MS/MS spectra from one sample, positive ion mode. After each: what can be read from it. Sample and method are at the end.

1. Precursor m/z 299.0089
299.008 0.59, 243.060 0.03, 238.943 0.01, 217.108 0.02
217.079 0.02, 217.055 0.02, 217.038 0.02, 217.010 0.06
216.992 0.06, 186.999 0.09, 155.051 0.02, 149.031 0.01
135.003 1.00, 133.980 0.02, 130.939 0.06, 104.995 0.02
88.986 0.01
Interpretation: Ranked ion formulas (unconfirmed): C7H12N2O7PS+ (65% of fragment height). It comes off at 0.4 min.

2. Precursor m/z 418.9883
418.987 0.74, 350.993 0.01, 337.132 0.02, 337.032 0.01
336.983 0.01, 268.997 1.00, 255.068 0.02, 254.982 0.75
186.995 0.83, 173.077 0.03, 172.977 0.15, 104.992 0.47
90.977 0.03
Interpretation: Ranked ion formulas (unconfirmed): C12H12N4O7PS2+ (91% of fragment height). It comes off at 0.4 min.

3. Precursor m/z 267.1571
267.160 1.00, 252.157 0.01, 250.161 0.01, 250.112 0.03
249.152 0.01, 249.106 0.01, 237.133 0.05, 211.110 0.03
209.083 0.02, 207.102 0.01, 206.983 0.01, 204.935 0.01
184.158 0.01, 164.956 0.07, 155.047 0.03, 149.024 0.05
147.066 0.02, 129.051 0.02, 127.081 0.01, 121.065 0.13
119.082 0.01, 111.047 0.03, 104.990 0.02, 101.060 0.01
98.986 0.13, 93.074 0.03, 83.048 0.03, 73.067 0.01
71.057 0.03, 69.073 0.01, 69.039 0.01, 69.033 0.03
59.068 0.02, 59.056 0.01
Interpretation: Best ion formula, uncertain: C15H23O4+. This spectrum alone may not be enough to confirm it. It comes off at 0.5 min.

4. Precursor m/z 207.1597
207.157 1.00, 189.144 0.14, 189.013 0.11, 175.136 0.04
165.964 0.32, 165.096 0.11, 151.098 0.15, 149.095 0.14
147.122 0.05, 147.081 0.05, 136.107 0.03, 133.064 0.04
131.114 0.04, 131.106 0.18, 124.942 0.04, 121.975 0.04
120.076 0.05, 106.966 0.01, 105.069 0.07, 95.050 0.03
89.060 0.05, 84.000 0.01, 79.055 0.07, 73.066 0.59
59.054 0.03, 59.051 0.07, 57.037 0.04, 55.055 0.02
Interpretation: Ion formula C10H23O4+; adduct and structure open. A better scan would help confirm this. It comes off at 0.5 min.

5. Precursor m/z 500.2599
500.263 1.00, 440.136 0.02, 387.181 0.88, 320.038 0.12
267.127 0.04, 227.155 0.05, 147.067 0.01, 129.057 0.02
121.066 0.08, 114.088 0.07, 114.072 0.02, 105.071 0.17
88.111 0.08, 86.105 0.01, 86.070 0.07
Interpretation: Small ions: 105.071 C8H9+, 88.111 C5H14N+, 86.070 C3H8N3+. It comes off at 0.6 min.

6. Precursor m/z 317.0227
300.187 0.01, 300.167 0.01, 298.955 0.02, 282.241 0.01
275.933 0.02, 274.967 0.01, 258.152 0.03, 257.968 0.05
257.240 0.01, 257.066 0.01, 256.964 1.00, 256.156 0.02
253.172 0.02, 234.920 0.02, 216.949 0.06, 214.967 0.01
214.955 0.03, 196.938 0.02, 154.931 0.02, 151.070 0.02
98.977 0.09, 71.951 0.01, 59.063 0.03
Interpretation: Likely inorganic or metal-containing ion. Confidence 0.80. It comes off at 0.8 min.

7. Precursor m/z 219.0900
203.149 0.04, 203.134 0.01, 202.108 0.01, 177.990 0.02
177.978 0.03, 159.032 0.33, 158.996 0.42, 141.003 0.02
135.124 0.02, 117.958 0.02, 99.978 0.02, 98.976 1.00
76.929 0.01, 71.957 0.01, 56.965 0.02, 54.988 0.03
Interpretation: Likely metal adduct ion. Confidence 0.71. It comes off at 0.9 min.

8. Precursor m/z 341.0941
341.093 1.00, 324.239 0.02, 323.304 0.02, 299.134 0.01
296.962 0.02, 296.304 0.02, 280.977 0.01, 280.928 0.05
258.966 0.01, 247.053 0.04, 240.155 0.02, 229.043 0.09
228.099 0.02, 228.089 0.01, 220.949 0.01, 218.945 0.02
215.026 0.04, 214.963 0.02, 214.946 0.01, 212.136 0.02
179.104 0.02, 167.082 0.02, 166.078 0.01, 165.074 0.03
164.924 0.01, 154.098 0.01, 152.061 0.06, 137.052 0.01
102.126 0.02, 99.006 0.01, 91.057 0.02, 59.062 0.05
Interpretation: Ion C19H18O4P+, likely [M+H]+ of C19H17O4P; structure open. It comes off at 2.2 min.

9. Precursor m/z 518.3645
518.372 0.85 (C27H52NO8+ precursor), 483.356 0.66, 458.018 0.04, 441.312 0.26
381.302 1.00, 313.275 0.20 (C19H37O3+), 159.065 0.55 (C7H11O4+), 97.103 0.05
Interpretation: Best ion formula, uncertain: C27H52NO8+. A better scan would help confirm this. Confidence 0.69. It comes off at 2.4 min.

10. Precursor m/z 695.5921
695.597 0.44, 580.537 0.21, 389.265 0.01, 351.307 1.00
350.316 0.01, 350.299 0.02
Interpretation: Ranked ion formulas (unconfirmed): C46H79O4+ (100% of fragment height). It comes off at 3.2 min.

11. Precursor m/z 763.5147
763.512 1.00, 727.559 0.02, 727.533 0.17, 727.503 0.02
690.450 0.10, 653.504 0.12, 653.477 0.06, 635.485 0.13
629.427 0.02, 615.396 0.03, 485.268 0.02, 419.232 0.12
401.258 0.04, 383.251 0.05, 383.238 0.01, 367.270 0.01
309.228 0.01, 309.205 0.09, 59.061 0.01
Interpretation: Neutral losses: HCl to 727.533. Small ions: 59.061 C2H7N2+. It comes off at 3.3 min.

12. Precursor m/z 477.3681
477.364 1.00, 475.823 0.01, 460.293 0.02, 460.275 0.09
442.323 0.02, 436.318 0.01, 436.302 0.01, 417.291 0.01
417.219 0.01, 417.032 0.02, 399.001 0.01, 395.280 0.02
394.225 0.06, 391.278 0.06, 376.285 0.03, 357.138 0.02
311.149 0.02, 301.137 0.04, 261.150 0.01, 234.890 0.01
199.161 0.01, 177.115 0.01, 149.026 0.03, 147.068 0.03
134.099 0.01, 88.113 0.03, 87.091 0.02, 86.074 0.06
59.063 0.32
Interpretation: Small ions: 88.113 C5H14N+, 87.091 C4H11N2+. It comes off at 4.4 min.

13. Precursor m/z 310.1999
310.203 1.00 (C17H28NO4+ precursor), 293.198 0.24, 293.174 0.72 (C17H25O4+ (loss of NH3)), 279.162 0.14
275.164 0.10 (C17H23O3+ (loss of H2O + NH3)), 269.112 0.04, 265.182 0.19 (C16H25O3+ (loss of CH3NO)), 252.172 0.05
251.137 0.05, 251.118 0.04, 250.231 0.03, 250.189 0.03
237.115 0.18, 227.219 0.05, 227.171 0.09, 227.146 0.05
227.105 0.05, 219.109 0.04, 209.163 0.04, 209.125 0.11
205.085 0.14, 191.108 0.04 (C12H15O2+ (loss of C5H13NO2)), 184.120 0.04, 183.189 0.05
183.103 0.03, 181.049 0.05 (C9H9O4+ (loss of C8H19N)), 167.071 0.07 (C9H11O3+ (loss of C8H17NO)), 165.097 0.03
150.093 0.04, 149.034 0.06, 149.022 0.21 (C8H5O3+ (loss of C9H23NO)), 124.112 0.06 (C8H14N+ (loss of C9H14O4))
101.058 0.16 (C5H9O2+), 88.115 0.05, 84.083 0.06, 72.049 0.04
Interpretation: Best ion formula, uncertain: C17H28NO4+. Confidence 0.55. It comes off at 5.0 min.

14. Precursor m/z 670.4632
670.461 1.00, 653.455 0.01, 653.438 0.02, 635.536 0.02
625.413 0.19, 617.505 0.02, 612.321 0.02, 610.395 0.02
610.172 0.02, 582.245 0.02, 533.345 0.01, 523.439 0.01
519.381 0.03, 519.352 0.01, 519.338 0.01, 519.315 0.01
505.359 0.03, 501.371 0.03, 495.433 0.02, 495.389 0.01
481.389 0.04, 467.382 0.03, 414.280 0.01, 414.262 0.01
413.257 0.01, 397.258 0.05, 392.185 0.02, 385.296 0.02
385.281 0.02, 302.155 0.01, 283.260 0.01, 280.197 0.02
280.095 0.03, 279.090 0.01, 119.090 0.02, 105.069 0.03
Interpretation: Neutral losses: NH3 to 653.438, C8H13NO5 to 467.382. It comes off at 5.0 min.

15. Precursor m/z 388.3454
388.348 0.30, 371.315 1.00 (C22H43O4+ (loss of NH3)), 371.227 0.23, 353.270 0.01
328.078 0.01, 259.189 0.17 (C14H27O4+ (piece *OC(=O)CCCCC(=O)OCC(CC)CCCC)), 241.179 0.12, 177.117 0.01
147.064 0.11 (C6H11O4+), 133.085 0.04, 129.054 0.38 (C6H9O3+), 111.044 0.11 (C6H7O2+)
101.061 0.06 (C5H9O2+), 89.060 0.01, 88.114 0.02, 83.050 0.02
71.088 0.02, 57.074 0.01
Interpretation: Likely Di(2-ethylhexyl) adipate, CCCCC(CC)COC(=O)CCCCC(=O)OCC(CC)CCCC (C22H42O4, [M+NH4]+). Likely class: Fatty Acyls. Confidence 0.84. It comes off at 5.2 min.
Possible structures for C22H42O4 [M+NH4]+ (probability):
  0.84 Di(2-ethylhexyl) adipate, CCCCC(CC)COC(=O)CCCCC(=O)OCC(CC)CCCC
  0.07 Dioctyl adipate, CCCCCCCCOC(=O)CCCCC(=O)OCCCCCCCC
  0.09 none of these

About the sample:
Material: lipid standard mixture
Run type: standard
Method: positive mode QTOF lipidomics
Title: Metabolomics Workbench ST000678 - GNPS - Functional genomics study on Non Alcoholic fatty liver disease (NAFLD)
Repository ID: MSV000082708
